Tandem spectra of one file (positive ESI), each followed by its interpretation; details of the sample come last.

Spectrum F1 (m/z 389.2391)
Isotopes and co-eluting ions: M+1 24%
strong (>30%): 84.0807 [C5H10N+] 129.1019 [C6H13N2O+]
medium (5-30%): 86.0966 [C5H12N+] 130.0862 [C6H12NO2+] 147.1126 [C6H15N2O2+]
weak (<5%): 87.0065 332.8361
Assignment: Tentatively Lys-Ile-Glu, CCC(C)C(NC(=O)C(N)CCCCN)C(=O)NC(CCC(=O)O)C(=O)O or a related isomer (C17H32N4O6, [M+H]+). Estimated probability 0.51. It comes off at 12.3 min. Collision energy 50.
Ranked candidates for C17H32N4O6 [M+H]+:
- Lys-Ile-Glu, CCC(C)C(NC(=O)C(N)CCCCN)C(=O)NC(CCC(=O)O)C(=O)O: 30%
- Lys-Leu-Glu, CC(C)CC(NC(=O)C(N)CCCCN)C(=O)NC(CCC(=O)O)C(=O)O: 11%
- not listed: 59%

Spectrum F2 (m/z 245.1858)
strong (>30%): 86.0963 [C5H12N+]
medium (5-30%): 69.0699 [C5H9+] 70.0650 [C4H8N+] 84.0809 [C5H10N+]
weak (<5%): 71.0686 114.9267 120.0821
Assignment: Tentatively H-Leu-Ile-OH, CCC(C)C(NC(=O)C(N)CC(C)C)C(=O)O or a related isomer (C12H24N2O3, [M+H]+). Estimated probability 0.57. It comes off at 12.3 min. Collision energy 50.

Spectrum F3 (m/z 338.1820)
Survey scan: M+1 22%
strong (>30%): 70.0651 [C4H8N+] 136.0755 [C8H10NO+] 175.1188 [C6H15N4O2+]
medium (5-30%): 60.0555 72.0807 [C4H10N+] 91.0542 [C7H7+] 112.0872 [C5H10N3+] 116.0705 [C5H10NO2+] 119.0491 [C8H7O+] 158.0922 [C6H12N3O2+] 162.9214 206.0927 [C10H12N3O2+] 338.1823 [C15H24N5O4+ (precursor)]
Assignment: Likely Kyotorphin, N=C(N)NCCCC(NC(=O)C(N)Cc1ccc(O)cc1)C(=O)O or a close isomer (C15H23N5O4, [M+H]+). Estimated probability 0.82. It comes off at 12.3 min. Collision energy 50.
Ranked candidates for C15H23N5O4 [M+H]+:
- Kyotorphin, N=C(N)NCCCC(NC(=O)C(N)Cc1ccc(O)cc1)C(=O)O: 82%
- not listed: 18%

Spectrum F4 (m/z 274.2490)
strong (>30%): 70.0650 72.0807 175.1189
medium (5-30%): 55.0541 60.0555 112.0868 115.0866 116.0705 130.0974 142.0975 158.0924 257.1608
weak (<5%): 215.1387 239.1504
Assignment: Small ions: 130.0974 C5H12N3O+, 116.0705 C5H10NO2+, 115.0866 C5H11N2O+, 72.0807 C4H10N+, 70.0650 C4H8N+, 55.0541 C4H7+. Commonly read as 70.0650 (proline immonium), though other structures fit. The spectrum may be mixed. It comes off at 12.3 min. Collision energy 50.

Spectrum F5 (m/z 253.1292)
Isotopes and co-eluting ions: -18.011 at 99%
strong (>30%): 70.0650 [C4H8N+] 110.0712 [C5H8N3+] 156.0768 [C6H10N3O2+ (C5H7NO lost)]
medium (5-30%): 100.9773
Assignment: Likely Pro-His, O=C(O)C(Cc1cnc[nH]1)NC(=O)C1CCCN1 or a close isomer (C11H16N4O3, [M+H]+). Estimated probability 0.77. It comes off at 12.3 min. Collision energy 50.
Ranked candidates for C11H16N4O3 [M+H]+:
- Pro-His, O=C(O)C(Cc1cnc[nH]1)NC(=O)C1CCCN1: 77%
- not listed: 23%

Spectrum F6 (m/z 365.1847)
strong (>30%): 84.0807 [C5H10N+] 87.0553 [C3H7N2O+] 130.0864 [C6H12NO2+] 143.0818 [C6H11N2O2+]
medium (5-30%): 56.0494 [C3H6N+] 60.0444 [C2H6NO+] 61.0106 [C2H5S+] 70.0652 [C4H8N+] 129.1025 [C6H13N2O+] 147.1130 [C6H15N2O2+] 152.8282 187.9820 191.0851 [C7H15N2O2S+] 203.0004
Assignment: Tentatively Ser-Met-Lys, CSCCC(NC(=O)C(N)CO)C(=O)NC(CCCCN)C(=O)O or a related isomer (C14H28N4O5S, [M+H]+). Estimated probability 0.61. It comes off at 12.3 min. Collision energy 50.
Ranked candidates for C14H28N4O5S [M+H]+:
- Ser-Met-Lys, CSCCC(NC(=O)C(N)CO)C(=O)NC(CCCCN)C(=O)O: 61%
- not listed: 39%

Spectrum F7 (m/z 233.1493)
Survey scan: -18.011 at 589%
strong (>30%): 74.0599 [C3H8NO+] 86.0963 [C5H12N+]
medium (5-30%): 56.0495 [C3H6N+] 157.0684 182.1592 190.8351
Assignment: Likely formula C10H20N2O4 ([M+H]+, ion C10H21N2O4+). Estimated probability 0.94. It comes off at 12.3 min. Collision energy 50.
Ranked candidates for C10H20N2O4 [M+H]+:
- Threonylleucine, CC(C)CC(NC(=O)C(N)C(C)O)C(=O)O: 30%
- Thr-Ile, CCC(C)C(NC(=O)C(N)C(C)O)C(=O)O: 10%
- not listed: 60%

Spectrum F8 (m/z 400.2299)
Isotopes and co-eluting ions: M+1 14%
strong (>30%): 70.0650 [C4H8N+]
medium (5-30%): 71.0685 127.0874 [C6H11N2O+] 158.0932 175.1191 [C6H15N4O2+] 255.1449 [C11H19N4O3+] 256.1482 384.2060
Assignment: Likely formula C16H29N7O5 ([M+H]+, ion C16H30N7O5+). A better scan would help confirm this. Estimated probability 0.87. It comes off at 12.3 min. Collision energy 50.

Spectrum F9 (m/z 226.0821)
strong (>30%): 70.0651 [C4H8N+] 84.0805 [C5H10N+] 119.0608 [C7H7N2+] 122.0713 [C6H8N3+] 125.0713 [C6H9N2O+] 134.0715 [C7H8N3+ (C2H4O4 lost)] 136.0864 [C7H10N3+ (C2H2O4 lost)] 147.0552 [C8H7N2O+ (CH5NO3 lost)] 164.0822 [C8H10N3O+ (CH2O3 lost)] 180.0773 [C8H10N3O2+ (CH2O2 lost)] 209.1286
medium (5-30%): 92.0490 [C6H6N+] 119.0503
Assignment: Likely formula C9H11N3O4 ([M+H]+, ion C9H12N3O4+). Estimated probability 0.93. It comes off at 12.3 min. Collision energy 50.
Ranked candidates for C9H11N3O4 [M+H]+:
- 3-[(3S)-3-amino-3-carboxypropyl]pyrazine-2-carboxylic acid, NC(CCc1nccnc1C(=O)O)C(=O)O: 9%
- 2-[5-(2-aminoethyl)-1H-imidazol-2-yl]but-2-enedioic acid, NCCc1cnc(C(=CC(=O)O)C(=O)O)[nH]1: 3%
- not listed: 88%

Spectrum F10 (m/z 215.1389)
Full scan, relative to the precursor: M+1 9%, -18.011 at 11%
strong (>30%): 70.0650 [C4H8N+]
medium (5-30%): 72.0807 [C4H10N+]
weak (<5%): 55.0542 116.0708 215.1391 [C10H19N2O3+ (precursor)]
Assignment: Likely H-Pro-Val-OH, CC(C)C(NC(=O)C1CCCN1)C(=O)O or a close isomer (C10H18N2O3, [M+H]+). Estimated probability 0.77. It comes off at 12.3 min. Collision energy 50.
Ranked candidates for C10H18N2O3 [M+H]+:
- H-Pro-Val-OH, CC(C)C(NC(=O)C1CCCN1)C(=O)O: 77%
- not listed: 23%

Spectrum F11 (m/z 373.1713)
strong (>30%): 70.0652 [C4H8N+] 84.0807 [C5H10N+] 129.1021 [C6H13N2O+] 139.0871 [C7H11N2O+]
medium (5-30%): 73.0797 84.0442 [C4H6NO+] 94.9576
Assignment: Ion formula probably C15H25N4O7+. Estimated probability 0.80. It comes off at 12.3 min. Collision energy 50.

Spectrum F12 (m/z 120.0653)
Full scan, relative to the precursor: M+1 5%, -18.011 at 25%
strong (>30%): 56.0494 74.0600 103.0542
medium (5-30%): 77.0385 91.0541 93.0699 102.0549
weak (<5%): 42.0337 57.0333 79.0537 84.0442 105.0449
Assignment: The ion is C4H10NO3+. It comes off at 12.3 min. Collision energy 50.

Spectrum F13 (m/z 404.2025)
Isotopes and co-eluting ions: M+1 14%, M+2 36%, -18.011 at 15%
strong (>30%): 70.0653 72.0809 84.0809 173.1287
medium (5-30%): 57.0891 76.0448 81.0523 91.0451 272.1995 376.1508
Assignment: Small ions: 173.1287 C8H17N2O2+, 84.0809 C5H10N+, 72.0809 C4H10N+, 70.0653 C4H8N+. Commonly read as 84.0809 (lysine or pipecolate immonium), 70.0653 (proline immonium), though other structures fit. Tentative formulas, best first: C17H30N3O8+ (score 0.13, explains 50%). It comes off at 12.3 min. Collision energy 50.

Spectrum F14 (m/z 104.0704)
strong (>30%): 56.0494 [C3H6N+ (CH4O2 lost)] 61.0106
medium (5-30%): 57.0335 [C3H5O+ (CH5NO lost)] 58.0651 [C3H8N+ (CH2O2 lost)] 87.0443 [C4H7O2+ (NH3 lost)] 104.0707 [C4H10NO2+ (precursor)]
weak (<5%): 43.0177 69.0333 74.0599 [C3H8NO+ (CH2O lost)] 86.0602
Assignment: Likely formula C4H9NO2 ([M+H]+, ion C4H10NO2+). Estimated probability 0.86. It comes off at 12.3 min. Collision energy 50.
Ranked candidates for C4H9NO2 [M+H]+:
- (3-aminooxetan-3-yl)methanol, NC1(CO)COC1: 11%
- not listed: 89%

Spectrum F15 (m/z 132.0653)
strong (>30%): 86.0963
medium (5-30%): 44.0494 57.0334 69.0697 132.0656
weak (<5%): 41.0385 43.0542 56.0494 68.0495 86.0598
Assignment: The ion is C5H10NO3+. Some main peaks are unassigned, so the spectrum may be mixed. The spectrum may be mixed. It comes off at 12.3 min. Collision energy 50.

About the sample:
Source: Escherichia coli
Instrument: Thermo Orbitrap Exploris 240
Material: culture supernatant
Time: 2 h
Dose: 4x MIC
Strain: clinical isolate
Dataset: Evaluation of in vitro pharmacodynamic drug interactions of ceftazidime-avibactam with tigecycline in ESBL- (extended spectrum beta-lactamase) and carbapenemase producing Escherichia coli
